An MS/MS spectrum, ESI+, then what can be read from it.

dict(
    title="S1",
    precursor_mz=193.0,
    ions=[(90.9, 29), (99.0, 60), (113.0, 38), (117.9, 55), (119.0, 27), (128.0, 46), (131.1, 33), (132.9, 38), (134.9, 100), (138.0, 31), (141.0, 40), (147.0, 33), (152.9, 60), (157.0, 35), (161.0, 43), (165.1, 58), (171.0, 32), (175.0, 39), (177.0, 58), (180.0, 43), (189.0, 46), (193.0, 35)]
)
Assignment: Likely inorganic or metal-containing ion. RT 2.9 min.

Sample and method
Species named by the depositors: Bryozoan and Tunicates
Instrument: maXis
Preparation in this study: Invertebrate extracts analysed by UPLC-MS/MS on a maXis instrument.
Study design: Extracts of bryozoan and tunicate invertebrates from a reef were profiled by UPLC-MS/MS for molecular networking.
Sample metadata: method: UPLC-MS/MS, maXis; material: invertebrate extract (bryozoan or tunicate)
Title: Moorea Reef Invertebrate Interactions UPLC MS/MS
